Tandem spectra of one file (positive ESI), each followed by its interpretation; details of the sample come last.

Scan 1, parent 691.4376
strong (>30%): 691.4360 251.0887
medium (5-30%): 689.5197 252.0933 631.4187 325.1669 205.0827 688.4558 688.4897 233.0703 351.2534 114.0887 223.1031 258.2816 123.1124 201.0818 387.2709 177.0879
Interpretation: Ion formula probably C37H64NaO10+. A better scan would help confirm this. Elutes at 628 s.

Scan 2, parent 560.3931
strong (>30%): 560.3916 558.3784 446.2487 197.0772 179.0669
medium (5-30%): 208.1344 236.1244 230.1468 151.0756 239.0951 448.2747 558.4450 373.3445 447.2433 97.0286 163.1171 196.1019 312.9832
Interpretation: Ion formula probably C31H55NNaO6+. A better scan would help confirm this. Elutes at 592 s.

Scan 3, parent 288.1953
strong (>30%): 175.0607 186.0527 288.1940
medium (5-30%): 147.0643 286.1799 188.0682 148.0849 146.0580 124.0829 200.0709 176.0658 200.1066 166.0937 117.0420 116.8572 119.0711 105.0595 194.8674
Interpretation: Ion formula C18H26NO2+; adduct and structure open. A better scan would help confirm this. Much of the strong signal is not assigned to this ion. Elutes at 767 s.

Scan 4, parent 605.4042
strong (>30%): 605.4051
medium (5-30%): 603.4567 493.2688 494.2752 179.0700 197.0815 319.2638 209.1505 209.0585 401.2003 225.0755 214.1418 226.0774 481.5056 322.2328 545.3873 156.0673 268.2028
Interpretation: Ion formula probably C33H58NaO8+. Another ion of the same compound would help confirm this. Elutes at 634 s.

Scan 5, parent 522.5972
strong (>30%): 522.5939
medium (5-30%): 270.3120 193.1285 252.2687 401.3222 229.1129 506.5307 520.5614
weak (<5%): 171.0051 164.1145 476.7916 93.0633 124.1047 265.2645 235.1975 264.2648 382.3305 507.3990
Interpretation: Ion formula probably C36H76N+. Elutes at 579 s.

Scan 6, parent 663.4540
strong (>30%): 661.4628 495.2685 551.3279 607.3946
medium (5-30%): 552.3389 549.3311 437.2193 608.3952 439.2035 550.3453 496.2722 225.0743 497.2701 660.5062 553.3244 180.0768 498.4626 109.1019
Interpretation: Likely formula C42H63O4P ([M+H]+, ion C42H64O4P+). Class: Organic phosphoric acids and derivatives. Estimated probability 0.83. Elutes at 723 s.
Possible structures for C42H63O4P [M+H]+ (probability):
  Tris(2,4-di-tert-butylphenyl)phosphate, CC(C)(C)c1ccc(OP(=O)(Oc2ccc(C(C)(C)C)cc2C(C)(C)C)Oc2ccc(C(C)(C)C)cc2C(C)(C)C)c(C(C)(C)C)c1, p=0.43
  tris(2,6-ditert-butylphenyl) phosphate, CC(C)(C)c1cccc(C(C)(C)C)c1OP(=O)(Oc1c(C(C)(C)C)cccc1C(C)(C)C)Oc1c(C(C)(C)C)cccc1C(C)(C)C, p=0.08
  none of these, p=0.49
Peak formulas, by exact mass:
  109.1019 = C8H13+
  439.2035 = C26H32O4P+
  495.2685 = C30H40O4P+ (loss of C12H24)
  551.3279 = C34H48O4P+ (loss of C8H16)
  552.3389 = C34H49O4P+•
  607.3946 = C38H56O4P+ (loss of C4H8)
  608.3952 = C38H57O4P+•

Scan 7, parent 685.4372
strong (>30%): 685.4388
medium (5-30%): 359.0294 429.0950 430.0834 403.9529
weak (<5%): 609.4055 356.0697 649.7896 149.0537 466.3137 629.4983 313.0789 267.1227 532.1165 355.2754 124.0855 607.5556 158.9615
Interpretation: Ion formula probably C42H63NaO4P+. Another ion of the same compound would help confirm this. Elutes at 709 s.

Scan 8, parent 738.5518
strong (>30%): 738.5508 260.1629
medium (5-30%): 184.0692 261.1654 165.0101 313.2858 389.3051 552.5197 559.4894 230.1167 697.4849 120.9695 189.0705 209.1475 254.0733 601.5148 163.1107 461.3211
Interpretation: Ion formula probably C40H77NNaO9+. Another ion of the same compound would help confirm this. Elutes at 654 s.

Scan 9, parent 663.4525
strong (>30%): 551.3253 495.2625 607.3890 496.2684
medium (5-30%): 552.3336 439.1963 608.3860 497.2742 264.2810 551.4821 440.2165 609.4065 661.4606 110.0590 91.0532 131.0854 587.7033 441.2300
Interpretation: Tentatively Tris(2,4-di-tert-butylphenyl)phosphate, CC(C)(C)c1ccc(OP(=O)(Oc2ccc(C(C)(C)C)cc2C(C)(C)C)Oc2ccc(C(C)(C)C)cc2C(C)(C)C)c(C(C)(C)C)c1 or a related isomer (C42H63O4P, [M+H]+). Class: Organic phosphoric acids and derivatives. Estimated probability 0.59. Elutes at 713 s.
Possible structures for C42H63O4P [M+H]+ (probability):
  Tris(2,4-di-tert-butylphenyl)phosphate, CC(C)(C)c1ccc(OP(=O)(Oc2ccc(C(C)(C)C)cc2C(C)(C)C)Oc2ccc(C(C)(C)C)cc2C(C)(C)C)c(C(C)(C)C)c1, p=0.43
  none of these, p=0.57
Peak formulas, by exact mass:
  91.0532 = C7H7+
  131.0854 = C10H11+
  495.2625 = C30H40O4P+ (loss of C12H24)
  551.3253 = C34H48O4P+ (loss of C8H16)
  552.3336 = C34H49O4P+•
  607.3890 = C38H56O4P+ (loss of C4H8)
  609.4065 = C38H58O4P+ (loss of C4H6)

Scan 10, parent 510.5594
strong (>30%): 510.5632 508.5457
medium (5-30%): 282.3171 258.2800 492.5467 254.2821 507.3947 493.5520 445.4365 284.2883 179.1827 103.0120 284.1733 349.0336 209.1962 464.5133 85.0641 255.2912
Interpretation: Ion formula probably C34H72NO+. A better scan would help confirm this. Elutes at 655 s.

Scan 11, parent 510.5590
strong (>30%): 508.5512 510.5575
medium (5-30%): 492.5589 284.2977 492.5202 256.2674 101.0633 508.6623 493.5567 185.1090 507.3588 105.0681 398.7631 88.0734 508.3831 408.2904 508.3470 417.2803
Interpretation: Ion formula probably C34H72NO+. A better scan would help confirm this. Much of the strong signal is not assigned to this ion. Elutes at 592 s.

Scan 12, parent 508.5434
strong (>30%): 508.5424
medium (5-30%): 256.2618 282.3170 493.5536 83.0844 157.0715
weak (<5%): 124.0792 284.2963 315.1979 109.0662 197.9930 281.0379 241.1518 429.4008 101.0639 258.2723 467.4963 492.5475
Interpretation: Ion formula probably C34H70NO+. A better scan would help confirm this. Elutes at 787 s.

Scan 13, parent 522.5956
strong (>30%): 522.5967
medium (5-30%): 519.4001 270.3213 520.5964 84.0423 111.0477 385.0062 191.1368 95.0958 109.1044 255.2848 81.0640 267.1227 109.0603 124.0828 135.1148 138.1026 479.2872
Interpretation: Ion formula probably C36H76N+. A better scan would help confirm this. Elutes at 738 s.

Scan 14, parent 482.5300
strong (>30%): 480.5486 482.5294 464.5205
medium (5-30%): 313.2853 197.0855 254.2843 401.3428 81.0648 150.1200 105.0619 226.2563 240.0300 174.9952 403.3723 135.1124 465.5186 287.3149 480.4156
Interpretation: Ion formula C32H68NO+; adduct and structure open. A better scan would help confirm this. Much of the strong signal is not assigned to this ion. Elutes at 594 s.

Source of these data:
Organism: Pseudomonas aeruginosa
Acquired on: maXis
This injection: treatment: no bicarbonate (control); strain: PA14
Title: Bicarbonate and Pseudomonas 3D
